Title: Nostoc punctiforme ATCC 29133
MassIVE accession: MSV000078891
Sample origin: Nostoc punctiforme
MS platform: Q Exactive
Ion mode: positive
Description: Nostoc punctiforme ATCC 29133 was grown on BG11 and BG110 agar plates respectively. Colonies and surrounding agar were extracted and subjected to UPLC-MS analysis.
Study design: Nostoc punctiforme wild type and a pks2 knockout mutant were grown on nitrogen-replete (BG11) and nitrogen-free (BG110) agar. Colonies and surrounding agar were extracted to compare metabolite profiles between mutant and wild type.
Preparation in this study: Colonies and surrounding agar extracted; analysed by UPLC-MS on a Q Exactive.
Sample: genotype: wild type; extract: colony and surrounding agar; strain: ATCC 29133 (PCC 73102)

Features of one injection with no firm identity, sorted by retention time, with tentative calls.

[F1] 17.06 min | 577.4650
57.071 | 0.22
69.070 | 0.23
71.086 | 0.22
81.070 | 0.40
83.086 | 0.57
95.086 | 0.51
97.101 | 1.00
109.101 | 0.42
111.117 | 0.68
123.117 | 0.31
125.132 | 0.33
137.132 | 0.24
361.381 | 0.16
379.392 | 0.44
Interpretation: Fragments with one fitting formula: 125.132 C9H17+, 123.117 C9H15+, 111.117 C8H15+, 109.101 C8H13+, 97.101 C7H13+, 95.086 C7H11+, 83.086 C6H11+, 81.070 C6H9+, 71.086 C5H11+, 69.070 C5H9+, 57.071 C4H9+.

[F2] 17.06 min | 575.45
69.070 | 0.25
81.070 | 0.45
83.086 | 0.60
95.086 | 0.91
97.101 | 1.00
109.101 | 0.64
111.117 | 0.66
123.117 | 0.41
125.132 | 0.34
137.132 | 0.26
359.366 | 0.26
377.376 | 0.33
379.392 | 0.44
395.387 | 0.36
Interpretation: Fragments with one fitting formula: 125.132 C9H17+, 123.117 C9H15+, 111.117 C8H15+, 109.101 C8H13+, 97.101 C7H13+, 95.086 C7H11+, 83.086 C6H11+, 81.070 C6H9+, 69.070 C5H9+.

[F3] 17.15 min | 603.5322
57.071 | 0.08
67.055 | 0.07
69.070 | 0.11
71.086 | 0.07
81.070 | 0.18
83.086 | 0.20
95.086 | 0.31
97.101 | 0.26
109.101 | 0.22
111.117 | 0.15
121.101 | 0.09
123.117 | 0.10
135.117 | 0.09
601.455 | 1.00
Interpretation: Fragments with one fitting formula: 135.117 C10H15+, 123.117 C9H15+, 121.101 C9H13+, 111.117 C8H15+, 109.101 C8H13+, 97.101 C7H13+, 95.086 C7H11+, 83.086 C6H11+, 81.070 C6H9+, 71.086 C5H11+, 69.070 C5H9+, 67.055 C5H7+, 57.071 C4H9+.

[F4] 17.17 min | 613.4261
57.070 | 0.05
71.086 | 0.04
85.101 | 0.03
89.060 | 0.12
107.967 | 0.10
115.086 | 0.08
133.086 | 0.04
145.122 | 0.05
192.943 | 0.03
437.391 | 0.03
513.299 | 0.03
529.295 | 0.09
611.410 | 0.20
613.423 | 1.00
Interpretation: Fragments with one fitting formula: 115.086 C5H11N2O+, 89.060 C4H9O2+, 85.101 C6H13+, 71.086 C5H11+, 57.070 C4H9+.

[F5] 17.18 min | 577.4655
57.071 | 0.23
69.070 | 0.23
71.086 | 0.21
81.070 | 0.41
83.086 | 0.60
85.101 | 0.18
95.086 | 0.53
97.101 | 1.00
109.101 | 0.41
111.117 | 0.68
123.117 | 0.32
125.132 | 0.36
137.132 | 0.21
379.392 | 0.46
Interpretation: Fragments with one fitting formula: 125.132 C9H17+, 123.117 C9H15+, 111.117 C8H15+, 109.101 C8H13+, 97.101 C7H13+, 95.086 C7H11+, 85.101 C6H13+, 83.086 C6H11+, 81.070 C6H9+, 71.086 C5H11+, 69.070 C5H9+, 57.071 C4H9+.

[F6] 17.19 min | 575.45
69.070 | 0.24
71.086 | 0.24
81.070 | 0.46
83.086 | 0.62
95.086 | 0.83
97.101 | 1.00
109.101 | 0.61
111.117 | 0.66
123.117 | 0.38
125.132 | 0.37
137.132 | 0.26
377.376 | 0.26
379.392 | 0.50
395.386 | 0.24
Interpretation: Fragments with one fitting formula: 125.132 C9H17+, 123.117 C9H15+, 111.117 C8H15+, 109.101 C8H13+, 97.101 C7H13+, 95.086 C7H11+, 83.086 C6H11+, 81.070 C6H9+, 71.086 C5H11+, 69.070 C5H9+.

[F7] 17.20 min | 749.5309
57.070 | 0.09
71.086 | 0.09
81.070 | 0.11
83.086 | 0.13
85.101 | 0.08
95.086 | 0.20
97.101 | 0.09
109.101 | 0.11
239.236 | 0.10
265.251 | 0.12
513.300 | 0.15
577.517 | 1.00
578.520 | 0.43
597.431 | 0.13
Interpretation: Fragments with one fitting formula: 109.101 C8H13+, 97.101 C7H13+, 95.086 C7H11+, 85.101 C6H13+, 83.086 C6H11+, 81.070 C6H9+, 71.086 C5H11+, 57.070 C4H9+.

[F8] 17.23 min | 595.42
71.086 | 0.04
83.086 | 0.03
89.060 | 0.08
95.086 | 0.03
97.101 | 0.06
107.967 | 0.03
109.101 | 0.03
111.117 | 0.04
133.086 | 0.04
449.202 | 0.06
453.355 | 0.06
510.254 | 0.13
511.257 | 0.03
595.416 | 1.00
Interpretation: Fragments with one fitting formula: 111.117 C8H15+, 109.101 C8H13+, 97.101 C7H13+, 95.086 C7H11+, 89.060 C4H9O2+, 83.086 C6H11+, 71.086 C5H11+.

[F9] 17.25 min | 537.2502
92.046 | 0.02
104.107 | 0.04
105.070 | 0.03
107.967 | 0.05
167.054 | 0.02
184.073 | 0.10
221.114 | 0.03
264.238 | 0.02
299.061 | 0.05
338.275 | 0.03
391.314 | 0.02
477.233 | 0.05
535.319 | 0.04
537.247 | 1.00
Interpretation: Fragments with one fitting formula: 105.070 C8H9+, 104.107 C5H14NO+.

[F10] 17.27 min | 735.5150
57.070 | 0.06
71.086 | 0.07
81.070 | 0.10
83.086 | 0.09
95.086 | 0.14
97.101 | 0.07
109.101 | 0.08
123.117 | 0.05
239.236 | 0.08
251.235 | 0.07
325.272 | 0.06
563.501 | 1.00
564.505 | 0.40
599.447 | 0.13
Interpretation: Fragments with one fitting formula: 123.117 C9H15+, 109.101 C8H13+, 97.101 C7H13+, 95.086 C7H11+, 83.086 C6H11+, 81.070 C6H9+, 71.086 C5H11+, 57.070 C4H9+.

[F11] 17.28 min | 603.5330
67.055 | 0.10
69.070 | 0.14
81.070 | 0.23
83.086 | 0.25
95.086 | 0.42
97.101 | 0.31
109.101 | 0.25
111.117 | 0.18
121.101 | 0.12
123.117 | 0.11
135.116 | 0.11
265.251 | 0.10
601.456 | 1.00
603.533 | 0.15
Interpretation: Fragments with one fitting formula: 123.117 C9H15+, 121.101 C9H13+, 111.117 C8H15+, 109.101 C8H13+, 97.101 C7H13+, 95.086 C7H11+, 83.086 C6H11+, 81.070 C6H9+, 69.070 C5H9+, 67.055 C5H7+.

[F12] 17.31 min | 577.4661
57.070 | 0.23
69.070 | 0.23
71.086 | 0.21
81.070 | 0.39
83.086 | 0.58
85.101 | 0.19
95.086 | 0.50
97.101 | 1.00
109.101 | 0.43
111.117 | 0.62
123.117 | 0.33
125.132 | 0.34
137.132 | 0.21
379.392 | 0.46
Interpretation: Fragments with one fitting formula: 125.132 C9H17+, 123.117 C9H15+, 111.117 C8H15+, 109.101 C8H13+, 97.101 C7H13+, 95.086 C7H11+, 85.101 C6H13+, 83.086 C6H11+, 81.070 C6H9+, 71.086 C5H11+, 69.070 C5H9+, 57.070 C4H9+.

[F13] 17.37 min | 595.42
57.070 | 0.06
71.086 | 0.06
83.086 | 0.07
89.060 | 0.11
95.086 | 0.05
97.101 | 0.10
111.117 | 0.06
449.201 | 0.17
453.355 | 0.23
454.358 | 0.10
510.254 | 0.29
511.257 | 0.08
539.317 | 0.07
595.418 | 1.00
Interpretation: Fragments with one fitting formula: 111.117 C8H15+, 97.101 C7H13+, 95.086 C7H11+, 89.060 C4H9O2+, 83.086 C6H11+, 71.086 C5H11+, 57.070 C4H9+.

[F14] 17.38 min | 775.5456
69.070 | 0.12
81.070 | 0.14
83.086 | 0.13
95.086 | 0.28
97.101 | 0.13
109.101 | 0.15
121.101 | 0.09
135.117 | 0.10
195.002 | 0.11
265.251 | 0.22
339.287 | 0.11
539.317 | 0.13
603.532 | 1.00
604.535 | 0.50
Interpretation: Fragments with one fitting formula: 135.117 C10H15+, 121.101 C9H13+, 109.101 C8H13+, 97.101 C7H13+, 95.086 C7H11+, 83.086 C6H11+, 81.070 C6H9+, 69.070 C5H9+.

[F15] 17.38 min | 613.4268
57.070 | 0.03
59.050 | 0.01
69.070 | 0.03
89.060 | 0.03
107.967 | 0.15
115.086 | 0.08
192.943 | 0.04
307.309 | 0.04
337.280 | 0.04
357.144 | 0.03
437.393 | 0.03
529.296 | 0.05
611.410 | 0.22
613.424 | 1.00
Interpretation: Fragments with one fitting formula: 115.086 C5H11N2O+, 89.060 C4H9O2+, 69.070 C5H9+, 59.050 C3H7O+, 57.070 C4H9+.

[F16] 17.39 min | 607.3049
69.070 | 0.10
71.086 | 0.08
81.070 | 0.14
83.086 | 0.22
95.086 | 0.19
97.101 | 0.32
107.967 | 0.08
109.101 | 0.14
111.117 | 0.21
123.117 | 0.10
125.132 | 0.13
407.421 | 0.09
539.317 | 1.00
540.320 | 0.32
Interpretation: Fragments with one fitting formula: 125.132 C9H17+, 123.117 C9H15+, 111.117 C8H15+, 109.101 C8H13+, 97.101 C7H13+, 95.086 C7H11+, 83.086 C6H11+, 81.070 C6H9+, 71.086 C5H11+, 69.070 C5H9+.

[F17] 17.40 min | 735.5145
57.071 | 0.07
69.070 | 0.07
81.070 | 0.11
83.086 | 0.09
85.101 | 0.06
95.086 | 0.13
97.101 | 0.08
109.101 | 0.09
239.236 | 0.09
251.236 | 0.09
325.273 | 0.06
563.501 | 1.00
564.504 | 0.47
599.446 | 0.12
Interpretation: Fragments with one fitting formula: 109.101 C8H13+, 97.101 C7H13+, 95.086 C7H11+, 85.101 C6H13+, 83.086 C6H11+, 81.070 C6H9+, 69.070 C5H9+, 57.071 C4H9+.

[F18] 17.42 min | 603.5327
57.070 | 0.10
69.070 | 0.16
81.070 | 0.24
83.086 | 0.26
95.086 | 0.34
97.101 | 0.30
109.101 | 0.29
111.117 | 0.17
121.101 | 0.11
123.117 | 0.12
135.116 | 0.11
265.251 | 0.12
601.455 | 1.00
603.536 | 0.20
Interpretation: Fragments with one fitting formula: 123.117 C9H15+, 121.101 C9H13+, 111.117 C8H15+, 109.101 C8H13+, 97.101 C7H13+, 95.086 C7H11+, 83.086 C6H11+, 81.070 C6H9+, 69.070 C5H9+, 57.070 C4H9+.

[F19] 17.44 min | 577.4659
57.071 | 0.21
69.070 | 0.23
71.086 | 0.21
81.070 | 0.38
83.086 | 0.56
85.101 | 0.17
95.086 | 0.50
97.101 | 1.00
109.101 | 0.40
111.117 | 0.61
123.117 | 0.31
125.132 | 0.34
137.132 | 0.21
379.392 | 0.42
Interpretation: Fragments with one fitting formula: 125.132 C9H17+, 123.117 C9H15+, 111.117 C8H15+, 109.101 C8H13+, 97.101 C7H13+, 95.086 C7H11+, 85.101 C6H13+, 83.086 C6H11+, 81.070 C6H9+, 71.086 C5H11+, 69.070 C5H9+, 57.071 C4H9+.

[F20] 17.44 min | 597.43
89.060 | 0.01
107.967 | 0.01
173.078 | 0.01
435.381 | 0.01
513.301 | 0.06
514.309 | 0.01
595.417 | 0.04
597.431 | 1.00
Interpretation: Fragments with one fitting formula: 89.060 C4H9O2+.

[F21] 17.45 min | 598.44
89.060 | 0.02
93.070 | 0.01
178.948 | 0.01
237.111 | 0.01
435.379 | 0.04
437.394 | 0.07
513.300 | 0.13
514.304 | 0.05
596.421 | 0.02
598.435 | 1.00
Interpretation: Fragments with one fitting formula: 93.070 C7H9+, 89.060 C4H9O2+.

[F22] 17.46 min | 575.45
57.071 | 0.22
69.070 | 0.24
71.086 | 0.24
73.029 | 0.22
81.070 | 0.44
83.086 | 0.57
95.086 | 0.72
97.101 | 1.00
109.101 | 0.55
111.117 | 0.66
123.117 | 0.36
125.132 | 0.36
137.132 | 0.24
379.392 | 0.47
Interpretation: Fragments with one fitting formula: 125.132 C9H17+, 123.117 C9H15+, 111.117 C8H15+, 109.101 C8H13+, 97.101 C7H13+, 95.086 C7H11+, 83.086 C6H11+, 81.070 C6H9+, 73.029 C3H5O2+, 71.086 C5H11+, 69.070 C5H9+, 57.071 C4H9+.

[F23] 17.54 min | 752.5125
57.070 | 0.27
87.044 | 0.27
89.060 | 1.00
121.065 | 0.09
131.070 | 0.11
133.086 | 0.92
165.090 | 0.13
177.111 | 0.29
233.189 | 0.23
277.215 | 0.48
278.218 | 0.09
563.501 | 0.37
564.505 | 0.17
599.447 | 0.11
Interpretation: Fragments with one fitting formula: 89.060 C4H9O2+, 87.044 C4H7O2+, 57.070 C4H9+.

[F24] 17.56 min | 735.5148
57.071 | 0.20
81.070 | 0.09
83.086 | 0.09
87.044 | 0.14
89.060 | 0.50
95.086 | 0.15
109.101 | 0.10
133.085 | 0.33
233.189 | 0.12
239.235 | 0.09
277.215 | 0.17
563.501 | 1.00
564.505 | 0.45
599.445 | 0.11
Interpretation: Fragments with one fitting formula: 109.101 C8H13+, 95.086 C7H11+, 89.060 C4H9O2+, 87.044 C4H7O2+, 83.086 C6H11+, 81.070 C6H9+, 57.071 C4H9+.

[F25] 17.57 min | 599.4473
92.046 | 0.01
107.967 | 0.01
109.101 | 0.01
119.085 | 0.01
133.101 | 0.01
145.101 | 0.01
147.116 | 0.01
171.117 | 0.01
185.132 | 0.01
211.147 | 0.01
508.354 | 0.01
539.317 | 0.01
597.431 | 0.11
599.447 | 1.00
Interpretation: Fragments with one fitting formula: 171.117 C13H15+, 145.101 C11H13+, 133.101 C10H13+, 119.085 C9H11+, 109.101 C8H13+.

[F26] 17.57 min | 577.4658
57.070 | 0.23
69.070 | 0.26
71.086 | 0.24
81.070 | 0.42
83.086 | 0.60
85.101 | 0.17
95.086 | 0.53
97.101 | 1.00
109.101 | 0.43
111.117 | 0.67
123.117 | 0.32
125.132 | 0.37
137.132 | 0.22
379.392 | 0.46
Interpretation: Fragments with one fitting formula: 125.132 C9H17+, 123.117 C9H15+, 111.117 C8H15+, 109.101 C8H13+, 97.101 C7H13+, 95.086 C7H11+, 85.101 C6H13+, 83.086 C6H11+, 81.070 C6H9+, 71.086 C5H11+, 69.070 C5H9+, 57.070 C4H9+.

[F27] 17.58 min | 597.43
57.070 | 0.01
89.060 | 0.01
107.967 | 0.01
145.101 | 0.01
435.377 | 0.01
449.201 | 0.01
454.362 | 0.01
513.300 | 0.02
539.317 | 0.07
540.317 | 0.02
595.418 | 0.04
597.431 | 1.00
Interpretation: Fragments with one fitting formula: 89.060 C4H9O2+, 57.070 C4H9+.

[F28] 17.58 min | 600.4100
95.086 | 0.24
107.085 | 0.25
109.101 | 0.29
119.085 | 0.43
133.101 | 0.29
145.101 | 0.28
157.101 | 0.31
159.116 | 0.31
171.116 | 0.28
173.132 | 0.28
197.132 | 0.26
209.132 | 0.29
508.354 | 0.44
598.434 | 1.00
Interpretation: Fragments with one fitting formula: 133.101 C10H13+, 119.085 C9H11+, 109.101 C8H13+, 107.085 C8H11+, 95.086 C7H11+.

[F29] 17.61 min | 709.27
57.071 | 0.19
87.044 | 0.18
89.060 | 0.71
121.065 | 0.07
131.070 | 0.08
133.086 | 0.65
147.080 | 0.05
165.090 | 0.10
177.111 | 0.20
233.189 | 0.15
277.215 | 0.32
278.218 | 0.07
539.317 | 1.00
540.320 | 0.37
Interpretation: Fragments with one fitting formula: 89.060 C4H9O2+, 87.044 C4H7O2+, 57.071 C4H9+.
